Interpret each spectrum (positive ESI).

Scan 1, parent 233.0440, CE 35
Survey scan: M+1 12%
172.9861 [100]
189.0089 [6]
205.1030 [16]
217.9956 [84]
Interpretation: Reads as inorganic or metal-containing ion. A better scan would help confirm this. Estimated probability 0.78. Elutes at 86.2 min.

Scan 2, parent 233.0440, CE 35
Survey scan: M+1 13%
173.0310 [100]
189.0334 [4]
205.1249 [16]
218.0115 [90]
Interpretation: Reads as inorganic or metal-containing ion. A better scan would help confirm this. Estimated probability 0.78. Elutes at 86.0 min.

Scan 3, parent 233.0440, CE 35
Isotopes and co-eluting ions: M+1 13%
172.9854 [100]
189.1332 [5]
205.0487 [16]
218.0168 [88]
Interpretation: Reads as inorganic or metal-containing ion. A better scan would help confirm this. Estimated probability 0.78. Elutes at 86.0 min.

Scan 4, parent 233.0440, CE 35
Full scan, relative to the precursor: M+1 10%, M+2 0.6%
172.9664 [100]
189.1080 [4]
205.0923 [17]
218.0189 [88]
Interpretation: Reads as inorganic or metal-containing ion. A better scan would help confirm this. Estimated probability 0.78. Elutes at 86.2 min.

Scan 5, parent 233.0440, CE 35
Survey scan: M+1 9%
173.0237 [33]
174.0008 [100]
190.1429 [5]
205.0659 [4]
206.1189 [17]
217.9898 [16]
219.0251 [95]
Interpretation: Reads as inorganic or metal-containing ion. A better scan would help confirm this. Estimated probability 0.78. Elutes at 86.2 min.

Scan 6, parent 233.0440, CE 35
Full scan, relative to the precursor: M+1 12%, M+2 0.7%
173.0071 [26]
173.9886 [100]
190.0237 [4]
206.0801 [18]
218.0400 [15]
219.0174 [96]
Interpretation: Reads as inorganic or metal-containing ion. A better scan would help confirm this. Estimated probability 0.78. Elutes at 86.3 min.

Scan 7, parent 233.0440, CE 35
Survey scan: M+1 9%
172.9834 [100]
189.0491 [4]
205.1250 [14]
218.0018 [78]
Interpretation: Reads as inorganic or metal-containing ion. A better scan would help confirm this. Estimated probability 0.78. Elutes at 86.1 min.

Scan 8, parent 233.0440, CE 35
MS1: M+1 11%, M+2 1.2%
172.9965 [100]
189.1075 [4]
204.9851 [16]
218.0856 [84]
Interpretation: Reads as inorganic or metal-containing ion. A better scan would help confirm this. Estimated probability 0.78. Elutes at 86.1 min.

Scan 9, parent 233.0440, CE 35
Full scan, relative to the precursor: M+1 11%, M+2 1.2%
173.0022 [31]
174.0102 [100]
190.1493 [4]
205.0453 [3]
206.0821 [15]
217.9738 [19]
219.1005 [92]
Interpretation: Reads as inorganic or metal-containing ion. A better scan would help confirm this. Estimated probability 0.78. Elutes at 86.1 min.

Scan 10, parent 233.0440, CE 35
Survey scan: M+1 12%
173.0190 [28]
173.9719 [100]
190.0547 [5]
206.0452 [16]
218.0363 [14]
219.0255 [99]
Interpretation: Reads as inorganic or metal-containing ion. A better scan would help confirm this. Estimated probability 0.78. Elutes at 86.3 min.

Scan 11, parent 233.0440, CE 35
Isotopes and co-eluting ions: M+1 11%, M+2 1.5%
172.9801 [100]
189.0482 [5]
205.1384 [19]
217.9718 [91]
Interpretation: Reads as inorganic or metal-containing ion. A better scan would help confirm this. Estimated probability 0.78. Elutes at 86.1 min.

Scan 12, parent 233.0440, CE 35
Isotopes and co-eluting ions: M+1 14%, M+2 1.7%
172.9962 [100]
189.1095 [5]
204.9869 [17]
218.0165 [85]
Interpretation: Reads as inorganic or metal-containing ion. A better scan would help confirm this. Estimated probability 0.78. Elutes at 86.0 min.

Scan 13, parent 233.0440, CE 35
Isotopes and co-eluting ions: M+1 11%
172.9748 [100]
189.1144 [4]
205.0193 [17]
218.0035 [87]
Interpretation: Reads as inorganic or metal-containing ion. A better scan would help confirm this. Estimated probability 0.78. Elutes at 86.2 min.

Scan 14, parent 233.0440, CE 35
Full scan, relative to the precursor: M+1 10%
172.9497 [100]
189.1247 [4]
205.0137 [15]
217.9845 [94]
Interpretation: Reads as inorganic or metal-containing ion. Estimated probability 0.80. Elutes at 85.9 min.

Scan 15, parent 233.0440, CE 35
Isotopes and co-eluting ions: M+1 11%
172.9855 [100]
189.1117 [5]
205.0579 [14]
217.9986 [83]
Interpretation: Reads as inorganic or metal-containing ion. A better scan would help confirm this. Estimated probability 0.78. Elutes at 86.0 min.

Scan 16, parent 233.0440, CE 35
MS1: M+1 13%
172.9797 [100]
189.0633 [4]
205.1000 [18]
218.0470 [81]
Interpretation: Reads as inorganic or metal-containing ion. A better scan would help confirm this. Estimated probability 0.78. Elutes at 85.9 min.

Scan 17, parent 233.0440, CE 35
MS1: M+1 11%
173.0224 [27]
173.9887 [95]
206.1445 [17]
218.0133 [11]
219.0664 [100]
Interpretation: Reads as inorganic or metal-containing ion. A better scan would help confirm this. Estimated probability 0.78. Elutes at 86.1 min.

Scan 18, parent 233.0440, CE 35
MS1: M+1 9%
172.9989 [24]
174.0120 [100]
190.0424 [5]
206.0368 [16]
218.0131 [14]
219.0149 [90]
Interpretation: Reads as inorganic or metal-containing ion. A better scan would help confirm this. Estimated probability 0.78. Elutes at 86.1 min.

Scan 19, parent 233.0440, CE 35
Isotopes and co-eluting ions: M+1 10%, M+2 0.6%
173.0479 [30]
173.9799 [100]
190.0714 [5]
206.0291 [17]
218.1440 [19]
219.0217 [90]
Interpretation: Reads as inorganic or metal-containing ion. A better scan would help confirm this. Estimated probability 0.78. Elutes at 86.2 min.

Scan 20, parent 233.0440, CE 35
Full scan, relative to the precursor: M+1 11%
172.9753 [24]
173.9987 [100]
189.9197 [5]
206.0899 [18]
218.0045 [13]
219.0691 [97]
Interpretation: Reads as inorganic or metal-containing ion. A better scan would help confirm this. Estimated probability 0.78. Elutes at 86.2 min.

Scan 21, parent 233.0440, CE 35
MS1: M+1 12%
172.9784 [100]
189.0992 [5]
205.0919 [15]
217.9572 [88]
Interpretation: Reads as inorganic or metal-containing ion. Estimated probability 0.65. Elutes at 86.3 min.

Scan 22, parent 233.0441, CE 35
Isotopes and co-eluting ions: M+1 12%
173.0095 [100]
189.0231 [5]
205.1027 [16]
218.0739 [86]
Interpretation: Reads as inorganic or metal-containing ion. A better scan would help confirm this. Estimated probability 0.78. Elutes at 85.9 min.

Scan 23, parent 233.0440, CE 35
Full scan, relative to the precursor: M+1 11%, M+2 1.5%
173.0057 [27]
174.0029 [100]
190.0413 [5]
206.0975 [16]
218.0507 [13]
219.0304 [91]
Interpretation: Reads as inorganic or metal-containing ion. A better scan would help confirm this. Estimated probability 0.78. Elutes at 86.1 min.

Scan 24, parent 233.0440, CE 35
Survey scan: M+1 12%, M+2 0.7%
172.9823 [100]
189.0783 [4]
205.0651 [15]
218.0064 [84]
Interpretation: Reads as inorganic or metal-containing ion. A better scan would help confirm this. Estimated probability 0.78. Elutes at 86.3 min.

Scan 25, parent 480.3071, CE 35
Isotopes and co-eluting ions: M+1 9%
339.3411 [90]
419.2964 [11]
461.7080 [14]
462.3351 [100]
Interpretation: Ion formula C23H47NO7P+; adduct and structure open. A better scan would help confirm this. Some main peaks are unassigned, so the spectrum may be mixed. Elutes at 86.3 min.

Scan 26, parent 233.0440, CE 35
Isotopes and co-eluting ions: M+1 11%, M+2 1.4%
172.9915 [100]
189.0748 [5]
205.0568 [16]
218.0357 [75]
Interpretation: Reads as inorganic or metal-containing ion. A better scan would help confirm this. Estimated probability 0.78. Elutes at 85.9 min.

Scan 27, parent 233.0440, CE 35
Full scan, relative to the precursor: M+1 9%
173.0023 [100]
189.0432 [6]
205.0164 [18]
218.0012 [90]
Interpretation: Reads as inorganic or metal-containing ion. A better scan would help confirm this. Estimated probability 0.78. Elutes at 86.2 min.

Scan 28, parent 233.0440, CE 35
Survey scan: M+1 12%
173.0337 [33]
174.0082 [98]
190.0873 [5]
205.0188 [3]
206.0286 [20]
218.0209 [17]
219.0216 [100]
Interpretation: Reads as inorganic or metal-containing ion. A better scan would help confirm this. Estimated probability 0.78. Elutes at 86.2 min.

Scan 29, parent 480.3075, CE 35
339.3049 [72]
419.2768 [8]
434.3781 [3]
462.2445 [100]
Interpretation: Ion formula C23H47NO7P+; adduct and structure open. A better scan would help confirm this. Some main peaks are unassigned, so the spectrum may be mixed. The spectrum may be mixed. Elutes at 86.2 min.

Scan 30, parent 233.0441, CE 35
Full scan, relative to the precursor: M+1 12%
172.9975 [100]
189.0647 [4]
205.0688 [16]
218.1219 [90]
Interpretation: Reads as inorganic or metal-containing ion. A better scan would help confirm this. Estimated probability 0.78. Elutes at 85.9 min.

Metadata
Listed for the study as a whole: Petroselinum crispum, blank sample
Instrument: LTQ-FT (Thermo Fisher Scientific)
Sample: cultivar: Paramount; treatment: cultivation shelf grown; tissue: root
Data set: LC-MS analysis of parsley
